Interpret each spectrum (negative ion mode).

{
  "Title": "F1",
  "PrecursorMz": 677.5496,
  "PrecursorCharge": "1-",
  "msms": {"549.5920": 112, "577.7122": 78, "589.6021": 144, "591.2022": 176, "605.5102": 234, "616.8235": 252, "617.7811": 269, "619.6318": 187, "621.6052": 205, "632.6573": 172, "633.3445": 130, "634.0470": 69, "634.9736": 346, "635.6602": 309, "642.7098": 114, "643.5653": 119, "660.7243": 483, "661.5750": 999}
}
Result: Reads as inorganic or metal-containing ion. Estimated probability 0.65. Retention time: 6299 s. Energy setting: 35.

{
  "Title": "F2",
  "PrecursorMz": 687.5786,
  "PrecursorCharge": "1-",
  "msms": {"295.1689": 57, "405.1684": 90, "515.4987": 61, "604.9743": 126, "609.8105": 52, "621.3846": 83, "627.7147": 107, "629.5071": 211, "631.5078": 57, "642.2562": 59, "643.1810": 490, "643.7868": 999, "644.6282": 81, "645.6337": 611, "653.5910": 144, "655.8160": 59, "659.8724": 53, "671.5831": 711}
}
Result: Reads as inorganic or metal-containing ion. Estimated probability 0.65. Retention time: 6300 s. Energy setting: 35.

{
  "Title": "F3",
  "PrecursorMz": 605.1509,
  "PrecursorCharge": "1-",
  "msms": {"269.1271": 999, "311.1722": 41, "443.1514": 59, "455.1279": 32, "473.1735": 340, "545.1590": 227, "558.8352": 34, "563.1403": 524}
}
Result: Best ion formula, uncertain: C28H29O15-. This scan alone may not settle the call. Much of the strong signal is not assigned to this ion. Retention time: 6308 s. Energy setting: 35.

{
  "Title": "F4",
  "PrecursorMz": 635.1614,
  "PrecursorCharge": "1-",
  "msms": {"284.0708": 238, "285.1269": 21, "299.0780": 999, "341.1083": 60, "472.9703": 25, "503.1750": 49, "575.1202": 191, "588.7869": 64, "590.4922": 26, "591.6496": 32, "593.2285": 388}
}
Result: Best ion formula, uncertain: C29H31O16-. Estimated probability 0.88. Retention time: 6311 s. Energy setting: 35.
Peak assignments: m/z 299.0780 C13H15O8- | m/z 341.1083 C12H21O11-

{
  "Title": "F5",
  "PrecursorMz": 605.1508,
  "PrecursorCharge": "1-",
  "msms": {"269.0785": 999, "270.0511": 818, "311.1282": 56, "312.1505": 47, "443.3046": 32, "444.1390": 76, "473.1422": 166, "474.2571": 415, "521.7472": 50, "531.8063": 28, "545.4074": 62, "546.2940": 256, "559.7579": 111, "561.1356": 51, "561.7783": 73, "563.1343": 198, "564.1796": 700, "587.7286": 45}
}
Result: Best ion formula, uncertain: C28H29O15-. Much of the strong signal is not assigned to this ion. Retention time: 6314 s. Energy setting: 35.

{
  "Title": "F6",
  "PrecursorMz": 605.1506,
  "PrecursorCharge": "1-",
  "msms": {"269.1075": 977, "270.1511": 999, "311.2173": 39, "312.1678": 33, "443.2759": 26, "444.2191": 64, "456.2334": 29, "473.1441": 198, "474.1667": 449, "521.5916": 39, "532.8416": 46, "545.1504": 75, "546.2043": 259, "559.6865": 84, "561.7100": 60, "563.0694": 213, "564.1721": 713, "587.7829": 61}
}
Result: Best ion formula, uncertain: C28H29O15-. This scan alone may not settle the call. Much of the strong signal is not assigned to this ion. Retention time: 6316 s. Energy setting: 35.

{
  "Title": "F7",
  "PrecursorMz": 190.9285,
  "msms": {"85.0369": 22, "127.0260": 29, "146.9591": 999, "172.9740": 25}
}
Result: Reads as inorganic or metal-containing ion. Estimated probability 0.65. Retention time: 6317 s. Energy setting: 35.

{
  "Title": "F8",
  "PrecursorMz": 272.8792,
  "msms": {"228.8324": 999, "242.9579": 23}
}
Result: Reads as inorganic or metal-containing ion. Estimated probability 0.65. Retention time: 6317 s. Energy setting: 35.

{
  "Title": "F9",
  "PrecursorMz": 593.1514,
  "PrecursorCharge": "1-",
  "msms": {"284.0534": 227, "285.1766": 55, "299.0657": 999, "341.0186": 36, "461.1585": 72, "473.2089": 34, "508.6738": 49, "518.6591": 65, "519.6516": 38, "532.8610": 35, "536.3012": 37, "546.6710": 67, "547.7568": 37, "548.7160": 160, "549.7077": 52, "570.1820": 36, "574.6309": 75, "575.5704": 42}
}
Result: Best ion formula, uncertain: C27H29O15-. This scan alone may not settle the call. Much of the strong signal is not assigned to this ion. Retention time: 6318 s. Energy setting: 35.

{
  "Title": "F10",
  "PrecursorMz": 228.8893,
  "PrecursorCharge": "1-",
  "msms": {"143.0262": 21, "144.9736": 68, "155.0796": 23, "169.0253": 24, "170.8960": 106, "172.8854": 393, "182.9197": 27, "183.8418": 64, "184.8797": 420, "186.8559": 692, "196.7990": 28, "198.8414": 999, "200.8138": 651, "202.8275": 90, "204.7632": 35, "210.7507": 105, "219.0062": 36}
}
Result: Reads as inorganic or metal-containing ion. Estimated probability 0.65. Retention time: 6319 s. Energy setting: 35.

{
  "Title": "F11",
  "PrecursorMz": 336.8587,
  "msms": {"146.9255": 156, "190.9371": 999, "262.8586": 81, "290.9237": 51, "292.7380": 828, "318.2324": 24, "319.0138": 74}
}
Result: Reads as inorganic or metal-containing ion. Estimated probability 0.65. Retention time: 6322 s. Energy setting: 35.

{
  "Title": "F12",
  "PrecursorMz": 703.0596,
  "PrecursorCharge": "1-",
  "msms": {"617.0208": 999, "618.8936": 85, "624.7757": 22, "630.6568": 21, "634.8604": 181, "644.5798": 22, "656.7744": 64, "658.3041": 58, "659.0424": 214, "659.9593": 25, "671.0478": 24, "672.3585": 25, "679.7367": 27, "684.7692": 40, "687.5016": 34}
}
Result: Ranked ion formulas (unconfirmed): C19H22F3N2O23- (34% of fragment height). If right, neutral C19H23F3N2O23, [M-H]-. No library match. Retention time: 6322 s. Energy setting: 35.

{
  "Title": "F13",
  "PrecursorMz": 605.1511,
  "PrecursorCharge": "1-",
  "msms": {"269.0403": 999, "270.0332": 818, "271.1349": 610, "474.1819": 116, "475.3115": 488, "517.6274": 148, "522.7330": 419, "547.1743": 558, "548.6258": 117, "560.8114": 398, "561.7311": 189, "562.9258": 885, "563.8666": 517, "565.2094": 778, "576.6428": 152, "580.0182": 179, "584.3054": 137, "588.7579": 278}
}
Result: Best ion formula, uncertain: C28H29O15-. Much of the strong signal is not assigned to this ion. Retention time: 6322 s. Energy setting: 35.

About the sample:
Listed for the study as a whole: Petroselinum crispum, blank sample
Mass spectrometer: LTQ-FT (Thermo Fisher Scientific)
Sample metadata: tissue: shoot; treatment: greenhouse grown; cultivar: Paramount; organism: Petroselinum crispum
Title: LC-MS analysis of parsley
Repository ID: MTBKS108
